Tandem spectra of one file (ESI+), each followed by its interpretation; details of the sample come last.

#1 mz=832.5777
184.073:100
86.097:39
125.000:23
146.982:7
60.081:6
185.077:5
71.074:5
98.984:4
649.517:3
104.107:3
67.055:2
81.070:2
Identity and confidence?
Best ion formula, uncertain: C46H84NNaO8P+. Retention 206 s.
Assigned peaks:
- 146.982 = C2H5NaO4P+
- 86.097 = C5H12N+
- 60.081 = C3H10N+

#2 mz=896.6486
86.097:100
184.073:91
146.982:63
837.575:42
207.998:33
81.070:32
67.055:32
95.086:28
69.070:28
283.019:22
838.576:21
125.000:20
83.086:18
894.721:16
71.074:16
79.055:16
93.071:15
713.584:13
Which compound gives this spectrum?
Mass differences fit C3H9N to 837.575. Small ions: 95.086 C7H11+, 93.071 C7H9+, 86.097 C5H12N+, 83.086 C6H11+, 81.070 C6H9+, 79.055 C6H7+, 69.070 C5H9+, 67.055 C5H7+. Retention 331 s.

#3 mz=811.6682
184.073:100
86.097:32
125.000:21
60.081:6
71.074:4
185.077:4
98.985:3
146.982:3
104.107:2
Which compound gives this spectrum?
Likely the lipid SM 42:3;O2 (C47H91N2O6P, [M+H]+). Retention 192 s.
Assigned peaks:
- 184.073 = C5H15NO4P+
- 125.000 = C2H6O4P+
- 86.097 = C5H12N+
- 60.081 = C3H10N+

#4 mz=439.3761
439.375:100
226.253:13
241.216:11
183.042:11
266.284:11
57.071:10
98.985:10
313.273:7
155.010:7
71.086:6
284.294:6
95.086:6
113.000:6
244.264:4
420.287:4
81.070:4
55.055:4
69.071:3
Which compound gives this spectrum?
Small ions: 95.086 C7H11+, 81.070 C6H9+, 71.086 C5H11+, 69.071 C5H9+, 57.071 C4H9+, 55.055 C4H7+. Retention 218 s.

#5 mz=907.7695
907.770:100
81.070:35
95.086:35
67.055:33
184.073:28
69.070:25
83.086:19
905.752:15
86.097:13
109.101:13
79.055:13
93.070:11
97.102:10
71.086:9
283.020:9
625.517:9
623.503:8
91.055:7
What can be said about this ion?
Small ions: 109.101 C8H13+, 97.102 C7H13+, 95.086 C7H11+, 93.070 C7H9+, 91.055 C7H7+, 86.097 C5H12N+, 83.086 C6H11+, 81.070 C6H9+, 79.055 C6H7+, 71.086 C5H11+, 69.070 C5H9+, 67.055 C5H7+. Retention 307 s.

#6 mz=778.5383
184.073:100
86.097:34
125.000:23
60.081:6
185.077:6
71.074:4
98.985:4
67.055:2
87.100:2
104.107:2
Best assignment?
Best ion formula, uncertain: C42H78NNaO8P+. Class: Glycerophospholipids. This ion alone may not settle the call. Retention 214 s.
Assigned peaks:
- 86.097 = C5H12N+
- 60.081 = C3H10N+

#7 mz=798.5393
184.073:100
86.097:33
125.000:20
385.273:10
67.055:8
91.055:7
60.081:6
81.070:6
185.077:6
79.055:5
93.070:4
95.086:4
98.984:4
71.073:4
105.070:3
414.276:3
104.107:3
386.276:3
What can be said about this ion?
Best ion formula, uncertain: C45H78NNaO7P+. Class: Glycerophospholipids. This ion alone may not settle the call. Retention 225 s.
Assigned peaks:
- 95.086 = C7H11+
- 93.070 = C7H9+
- 91.055 = C7H7+
- 86.097 = C5H12N+
- 81.070 = C6H9+
- 79.055 = C6H7+
- 67.055 = C5H7+
- 60.081 = C3H10N+

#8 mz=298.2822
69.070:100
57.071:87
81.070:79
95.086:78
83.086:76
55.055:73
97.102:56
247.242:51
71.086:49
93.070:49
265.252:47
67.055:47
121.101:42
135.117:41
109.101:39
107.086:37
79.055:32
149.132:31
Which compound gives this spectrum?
A weak lead: FA 18:1 methyl ester, C19H36O2, [M+H]+. The selected precursor is its M+1 isotope peak. Retention 450 s.

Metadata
Species: Mus musculus
MS platform: Q Exactive Plus
Intestine segment position: A
Time: 10 days of treatment
Health: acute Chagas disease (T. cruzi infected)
Treatment: carnitine
Material: large intestine tissue
Dataset: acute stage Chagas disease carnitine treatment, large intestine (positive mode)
